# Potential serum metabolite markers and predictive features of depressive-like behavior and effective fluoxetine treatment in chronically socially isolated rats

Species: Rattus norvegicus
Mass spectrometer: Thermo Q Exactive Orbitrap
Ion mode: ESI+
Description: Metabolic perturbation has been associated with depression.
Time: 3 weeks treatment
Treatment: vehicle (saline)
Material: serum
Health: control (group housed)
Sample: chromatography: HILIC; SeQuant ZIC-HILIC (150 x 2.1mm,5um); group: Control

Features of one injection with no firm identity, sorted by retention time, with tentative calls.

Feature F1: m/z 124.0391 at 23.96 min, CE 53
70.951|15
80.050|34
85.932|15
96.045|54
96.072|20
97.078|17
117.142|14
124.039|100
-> Tentatively nicotinic acid, O=C(O)c1cccnc1 (C6H5NO2, [M+H]+). Likely class: Pyridines and derivatives. The spectrum may be mixed.
Chance of each structure for C6H5NO2 [M+H]+: nicotinic acid, O=C(O)c1cccnc1: 56%; Isonicotinic acid, O=C(O)c1ccncc1: 21%; 2-Hydroxy-4-imino-2,5-cyclohexadienone, NC1=CC(=O)C(=O)C=C1: 4%; other: 19%
Peaks: 124.039 = C6H6NO2+ (precursor); 96.045 = C5H6NO+; 80.050 = C5H6N+

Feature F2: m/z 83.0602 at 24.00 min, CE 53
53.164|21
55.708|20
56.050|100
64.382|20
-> C4H7N2+; most likely C4H6N2 as [M+H]+. No structure assigned. A better scan would help confirm this.
Chance of each structure for C4H6N2 [M+H]+: Fomepizole, Cc1cn[nH]c1: 37%; 1-Methylimidazole, Cn1ccnc1: 11%; 4-methylimidazole, Cc1cnc[nH]1: 5%; other: 47%
Peaks: 56.050 = C3H6N+

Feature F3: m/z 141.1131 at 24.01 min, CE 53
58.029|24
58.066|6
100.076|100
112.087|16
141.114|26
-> Ion formula probably C6H13N4+. Much of the strong signal is not assigned to this ion.

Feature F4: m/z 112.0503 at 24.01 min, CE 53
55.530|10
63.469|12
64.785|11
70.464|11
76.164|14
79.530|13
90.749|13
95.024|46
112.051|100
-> Ion formula C4H6N3O+; adduct and structure open. A better scan would help confirm this.

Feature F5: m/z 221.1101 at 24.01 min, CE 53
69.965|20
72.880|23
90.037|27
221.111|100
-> Best structure, with high confidence: Xylazine, Cc1cccc(C)c1NC1=NCCCS1 (C12H16N2S, [M+H]+).

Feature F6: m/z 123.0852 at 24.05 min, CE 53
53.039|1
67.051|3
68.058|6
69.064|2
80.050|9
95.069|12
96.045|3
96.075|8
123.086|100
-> Precursor loses HCN to 96.075.

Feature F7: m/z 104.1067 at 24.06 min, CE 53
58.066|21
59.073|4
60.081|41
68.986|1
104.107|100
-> Tentatively Choline, C[N+](C)(C)CCO (C5H14NO, [M]+). Likely class: Organonitrogen compounds.
Chance of each structure for C5H14NO [M]+: Choline, C[N+](C)(C)CCO: 67%; other: 33%
Peaks: 104.107 = C5H14NO+ (precursor); 60.081 = C3H10N+; 58.066 = C3H8N+

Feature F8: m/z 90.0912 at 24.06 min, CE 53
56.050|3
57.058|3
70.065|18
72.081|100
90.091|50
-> [M+H]+ of C4H11NO; a weak lead is Dimethylethanolamine, CN(C)CCO or something close to it. Likely class: Organonitrogen compounds.
Chance of each structure for C4H11NO [M+H]+: Dimethylethanolamine, CN(C)CCO: 45%; other: 55%
Peaks: 90.091 = C4H12NO+ (precursor); 72.081 = C4H10N+

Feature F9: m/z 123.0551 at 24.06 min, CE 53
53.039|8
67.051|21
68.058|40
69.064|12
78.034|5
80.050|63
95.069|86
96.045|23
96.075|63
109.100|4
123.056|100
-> Ion formula C6H7N2O+; adduct and structure open. The spectrum may be mixed.

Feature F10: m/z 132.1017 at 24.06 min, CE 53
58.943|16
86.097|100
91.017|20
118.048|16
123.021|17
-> C6H14NO2+; most likely C6H13NO2 as [M+H]+. No structure assigned. Likely class: Carboxylic acids and derivatives.
Chance of each structure for C6H13NO2 [M+H]+: Isoleucine, CCC(C)C(N)C(=O)O: 27%; Leucine, CC(C)CC(N)C(=O)O: 5%; other: 68%
Peaks: 86.097 = C5H12N+

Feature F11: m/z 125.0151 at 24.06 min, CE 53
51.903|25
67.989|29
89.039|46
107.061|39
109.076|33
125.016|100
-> Ion formula probably C7H6Cl+. A better scan would help confirm this.

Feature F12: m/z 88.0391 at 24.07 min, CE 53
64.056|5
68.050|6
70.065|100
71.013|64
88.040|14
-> Ion formula C3H6NO2+; adduct and structure open. The spectrum may be mixed.

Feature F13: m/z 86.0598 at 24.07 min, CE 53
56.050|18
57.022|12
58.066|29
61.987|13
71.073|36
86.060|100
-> C4H8NO+; most likely C4H7NO as [M+H]+. No structure assigned.
Chance of each structure for C4H7NO [M+H]+: 2-(methylamino)cyclopropan-1-one, CNC1CC1=O: 13%; 5-oxa-1-azaspiro[2.3]hexane, C1NC12COC2: 6%; 2-methylazetidin-3-one, CC1NCC1=O: 4%; 2-Methyl-2-oxazoline, CC1=NCCO1: 4%; 2-(aziridin-1-yl)acetaldehyde, O=CCN1CC1: 4%; other: 69%
Peaks: 86.060 = C4H8NO+ (precursor); 58.066 = C3H8N+; 56.050 = C3H6N+

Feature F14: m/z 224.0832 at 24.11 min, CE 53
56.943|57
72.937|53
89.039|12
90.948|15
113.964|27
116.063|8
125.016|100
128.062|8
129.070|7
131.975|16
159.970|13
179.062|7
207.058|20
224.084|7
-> Ion formula C12H15ClNO+; adduct and structure open. Much of the strong signal is not assigned to this ion.

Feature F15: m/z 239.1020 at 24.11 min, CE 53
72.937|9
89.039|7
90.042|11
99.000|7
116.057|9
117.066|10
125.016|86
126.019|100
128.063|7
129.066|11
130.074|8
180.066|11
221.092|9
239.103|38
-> Ion formula C13H17ClNO+; adduct and structure open. What was isolated is the M+1 isotope of that ion.

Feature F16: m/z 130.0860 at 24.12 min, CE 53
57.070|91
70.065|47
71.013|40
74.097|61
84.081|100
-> C6H12NO2+; most likely C6H11NO2 as [M+H]+. No structure assigned. The spectrum may be mixed.
Chance of each structure for C6H11NO2 [M+H]+: Pipecolic acid, O=C(O)C1CCCCN1: 34%; other: 66%
Peaks: 84.081 = C5H10N+; 74.097 = C4H12N+; 71.013 = C3H3O2+; 70.065 = C4H8N+; 57.070 = C4H9+

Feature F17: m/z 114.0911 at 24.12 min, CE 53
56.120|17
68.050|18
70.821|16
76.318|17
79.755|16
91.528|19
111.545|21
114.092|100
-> Ion formula C6H12NO+; adduct and structure open. A better scan would help confirm this. The spectrum may be mixed.

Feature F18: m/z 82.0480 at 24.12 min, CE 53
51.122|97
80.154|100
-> Ion formula C4H5N2+; adduct and structure open. What was isolated is the M+1 isotope of that ion.

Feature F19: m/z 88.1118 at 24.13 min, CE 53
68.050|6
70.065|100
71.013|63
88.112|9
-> Ion formula C5H14N+; adduct and structure open. The spectrum may be mixed.

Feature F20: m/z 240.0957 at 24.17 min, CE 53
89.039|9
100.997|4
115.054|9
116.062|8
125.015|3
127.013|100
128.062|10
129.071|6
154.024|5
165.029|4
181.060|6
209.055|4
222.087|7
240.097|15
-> Ion formula C13H17ClNO+; adduct and structure open. What was isolated is the M+2 isotope of that ion.

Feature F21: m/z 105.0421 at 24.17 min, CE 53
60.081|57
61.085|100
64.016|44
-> Ion formula probably C4H6N2Na+. This ion alone may not settle the call.

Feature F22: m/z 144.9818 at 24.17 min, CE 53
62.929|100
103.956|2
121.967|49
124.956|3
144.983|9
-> Reads as inorganic or metal-containing ion.

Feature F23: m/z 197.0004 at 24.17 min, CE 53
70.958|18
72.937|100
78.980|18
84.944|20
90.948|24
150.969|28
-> Reads as inorganic or metal-containing ion.

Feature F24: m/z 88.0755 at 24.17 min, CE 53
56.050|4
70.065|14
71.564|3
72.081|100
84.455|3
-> C4H10NO+; most likely C4H9NO as [M+H]+. No structure assigned.

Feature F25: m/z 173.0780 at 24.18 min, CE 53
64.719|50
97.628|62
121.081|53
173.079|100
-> Ion formula probably C6H14NaO4+. This ion alone may not settle the call. Much of the strong signal is not assigned to this ion.

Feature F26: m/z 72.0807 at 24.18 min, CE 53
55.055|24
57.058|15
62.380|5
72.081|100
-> C4H10N+; most likely C4H9N as [M+H]+. No structure assigned.
Chance of each structure: Pyrrolidine, C1CCNC1 as [M+H]+: 13%; 1-amino-2-methylpropan-2-ol, CC(C)(O)CN as [M+H-H2O]+: 5%; other: 82%
Peaks: 72.081 = C4H10N+ (precursor); 55.055 = C4H7+

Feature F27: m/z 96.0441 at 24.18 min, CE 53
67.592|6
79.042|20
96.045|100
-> C5H6NO+; most likely C5H5NO as [M+H]+. No structure assigned. A better scan would help confirm this.
Chance of each structure for C5H5NO [M+H]+: Pyridine-N-oxide, [O-][n+]1ccccc1: 48%; N-cyclopenta-2,4-dien-1-ylidenehydroxylamine, ON=C1C=CC=C1: 9%; other: 43%
Peaks: 96.045 = C5H6NO+ (precursor); 79.042 = C5H5N+•

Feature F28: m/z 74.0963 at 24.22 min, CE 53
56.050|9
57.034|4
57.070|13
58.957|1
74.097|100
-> Ion formula C4H12N+; adduct and structure open.

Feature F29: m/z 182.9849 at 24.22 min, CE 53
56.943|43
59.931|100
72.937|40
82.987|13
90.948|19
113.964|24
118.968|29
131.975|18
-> Reads as inorganic or metal-containing ion.
